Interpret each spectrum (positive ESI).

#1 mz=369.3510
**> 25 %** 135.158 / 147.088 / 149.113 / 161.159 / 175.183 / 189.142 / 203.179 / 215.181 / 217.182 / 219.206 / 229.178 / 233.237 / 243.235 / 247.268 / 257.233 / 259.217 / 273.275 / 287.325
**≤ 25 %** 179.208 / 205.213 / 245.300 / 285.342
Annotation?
Best ion formula, uncertain: C27H45+. This scan alone may not settle the call. Some main peaks are unassigned, so the spectrum may be mixed. It comes off at 1689 s.

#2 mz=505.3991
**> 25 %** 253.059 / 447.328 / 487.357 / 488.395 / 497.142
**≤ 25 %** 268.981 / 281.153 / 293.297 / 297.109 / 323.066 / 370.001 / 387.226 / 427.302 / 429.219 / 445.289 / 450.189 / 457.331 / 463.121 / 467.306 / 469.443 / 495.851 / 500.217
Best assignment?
Best ion formula, uncertain: C30H53N2O4+. This scan alone may not settle the call. It comes off at 1679 s.

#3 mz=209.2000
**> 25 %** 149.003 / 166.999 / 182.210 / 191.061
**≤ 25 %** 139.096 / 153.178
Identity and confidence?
Best ion formula, uncertain: C13H25N2+. This scan alone may not settle the call. Some main peaks are unassigned, so the spectrum may be mixed. It comes off at 1634 s.

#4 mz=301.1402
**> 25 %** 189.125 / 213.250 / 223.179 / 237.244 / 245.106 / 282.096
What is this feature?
Best ion formula, uncertain: C16H22NaO4+. This scan alone may not settle the call. It comes off at 1617 s.

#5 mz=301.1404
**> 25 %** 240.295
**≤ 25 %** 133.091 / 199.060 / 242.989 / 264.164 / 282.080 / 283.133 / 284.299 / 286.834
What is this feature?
Best ion formula, uncertain: C16H22NaO4+. This scan alone may not settle the call. It comes off at 1677 s.

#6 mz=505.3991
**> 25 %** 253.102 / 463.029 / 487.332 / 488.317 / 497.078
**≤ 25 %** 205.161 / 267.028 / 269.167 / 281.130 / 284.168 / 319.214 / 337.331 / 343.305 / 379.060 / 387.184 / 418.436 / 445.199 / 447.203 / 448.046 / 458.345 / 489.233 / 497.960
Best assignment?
Best ion formula, uncertain: C30H53N2O4+. This scan alone may not settle the call. It comes off at 1649 s.

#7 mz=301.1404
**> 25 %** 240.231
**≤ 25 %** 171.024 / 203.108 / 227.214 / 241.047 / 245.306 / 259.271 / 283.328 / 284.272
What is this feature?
Best ion formula, uncertain: C16H22NaO4+. This scan alone may not settle the call. It comes off at 1666 s.

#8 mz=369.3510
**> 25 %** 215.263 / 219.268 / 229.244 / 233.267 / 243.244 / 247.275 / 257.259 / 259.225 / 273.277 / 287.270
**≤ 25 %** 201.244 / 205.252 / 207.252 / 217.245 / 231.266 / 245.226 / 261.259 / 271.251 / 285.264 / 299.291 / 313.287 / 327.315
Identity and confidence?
The ion is C27H45+. This scan alone may not settle the call. Some main peaks are unassigned, so the spectrum may be mixed. It comes off at 1681 s.

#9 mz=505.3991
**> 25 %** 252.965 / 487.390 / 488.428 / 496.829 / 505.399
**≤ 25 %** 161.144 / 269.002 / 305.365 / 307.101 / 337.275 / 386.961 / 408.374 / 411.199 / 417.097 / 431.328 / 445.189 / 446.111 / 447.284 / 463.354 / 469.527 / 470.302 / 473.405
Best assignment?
Best ion formula, uncertain: C30H53N2O4+. This scan alone may not settle the call. It comes off at 1690 s.

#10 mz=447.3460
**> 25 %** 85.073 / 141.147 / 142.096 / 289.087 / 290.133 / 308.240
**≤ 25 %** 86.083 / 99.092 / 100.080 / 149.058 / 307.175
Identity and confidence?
Best ion formula, uncertain: C28H47O4+. This scan alone may not settle the call. Some main peaks are unassigned, so the spectrum may be mixed. It comes off at 1639 s.

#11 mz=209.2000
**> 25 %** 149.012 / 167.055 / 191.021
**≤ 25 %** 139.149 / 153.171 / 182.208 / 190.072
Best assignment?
Best ion formula, uncertain: C13H25N2+. This scan alone may not settle the call. Some main peaks are unassigned, so the spectrum may be mixed. It comes off at 1652 s.

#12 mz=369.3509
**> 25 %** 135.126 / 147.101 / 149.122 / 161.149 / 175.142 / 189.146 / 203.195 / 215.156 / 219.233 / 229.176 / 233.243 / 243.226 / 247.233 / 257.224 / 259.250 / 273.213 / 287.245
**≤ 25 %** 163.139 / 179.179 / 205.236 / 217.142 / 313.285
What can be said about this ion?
Best ion formula, uncertain: C27H45+. This scan alone may not settle the call. Some main peaks are unassigned, so the spectrum may be mixed. It comes off at 1699 s.

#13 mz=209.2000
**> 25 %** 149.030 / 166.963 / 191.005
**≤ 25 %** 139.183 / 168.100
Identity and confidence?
Best ion formula, uncertain: C13H25N2+. This scan alone may not settle the call. Some main peaks are unassigned, so the spectrum may be mixed. It comes off at 1673 s.

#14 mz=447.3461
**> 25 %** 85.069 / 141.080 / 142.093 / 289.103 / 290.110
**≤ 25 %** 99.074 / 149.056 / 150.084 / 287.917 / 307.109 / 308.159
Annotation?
Best ion formula, uncertain: C28H47O4+. This scan alone may not settle the call. Some main peaks are unassigned, so the spectrum may be mixed. It comes off at 1648 s.

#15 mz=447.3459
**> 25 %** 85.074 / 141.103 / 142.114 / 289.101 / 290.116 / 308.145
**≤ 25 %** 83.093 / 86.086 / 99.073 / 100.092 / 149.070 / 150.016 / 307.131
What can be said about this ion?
Best ion formula, uncertain: C28H47O4+. This scan alone may not settle the call. Some main peaks are unassigned, so the spectrum may be mixed. It comes off at 1610 s.

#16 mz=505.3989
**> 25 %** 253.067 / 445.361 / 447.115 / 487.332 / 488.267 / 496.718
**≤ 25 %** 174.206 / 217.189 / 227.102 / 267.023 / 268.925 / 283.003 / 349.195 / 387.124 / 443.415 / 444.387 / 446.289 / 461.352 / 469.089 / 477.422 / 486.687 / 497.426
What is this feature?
Best ion formula, uncertain: C30H53N2O4+. This scan alone may not settle the call. It comes off at 1660 s.

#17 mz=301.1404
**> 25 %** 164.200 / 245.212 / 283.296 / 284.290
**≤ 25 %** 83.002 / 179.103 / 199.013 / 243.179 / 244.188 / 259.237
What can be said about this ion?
The ion is C16H22NaO4+. This ion alone may not settle the call. It comes off at 1689 s.

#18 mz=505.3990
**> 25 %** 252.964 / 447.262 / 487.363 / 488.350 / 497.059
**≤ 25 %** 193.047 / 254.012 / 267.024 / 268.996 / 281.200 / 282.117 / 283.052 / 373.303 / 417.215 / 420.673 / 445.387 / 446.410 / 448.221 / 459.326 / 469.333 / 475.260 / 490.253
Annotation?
Best ion formula, uncertain: C30H53N2O4+. This scan alone may not settle the call. Some main peaks are unassigned, so the spectrum may be mixed. It comes off at 1611 s.

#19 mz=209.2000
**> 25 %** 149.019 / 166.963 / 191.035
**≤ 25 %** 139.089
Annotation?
Best ion formula, uncertain: C13H25N2+. This scan alone may not settle the call. Some main peaks are unassigned, so the spectrum may be mixed. It comes off at 1643 s.

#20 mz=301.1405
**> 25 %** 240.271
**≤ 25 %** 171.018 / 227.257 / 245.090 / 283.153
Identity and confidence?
The ion is C16H22NaO4+. This ion alone may not settle the call. It comes off at 1656 s.

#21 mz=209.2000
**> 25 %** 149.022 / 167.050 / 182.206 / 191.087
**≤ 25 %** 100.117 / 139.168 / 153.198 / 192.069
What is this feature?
The ion is C13H25N2+. This scan alone may not settle the call. Some main peaks are unassigned, so the spectrum may be mixed. It comes off at 1692 s.

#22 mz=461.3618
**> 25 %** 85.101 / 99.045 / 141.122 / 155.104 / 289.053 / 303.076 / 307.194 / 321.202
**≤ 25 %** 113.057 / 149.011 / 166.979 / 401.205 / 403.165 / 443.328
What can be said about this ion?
Best ion formula, uncertain: C29H49O4+. This spectrum alone may not be enough to confirm it. Some main peaks are unassigned, so the spectrum may be mixed. It comes off at 1664 s.

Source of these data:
MS platform: LTQ Velos ETD
This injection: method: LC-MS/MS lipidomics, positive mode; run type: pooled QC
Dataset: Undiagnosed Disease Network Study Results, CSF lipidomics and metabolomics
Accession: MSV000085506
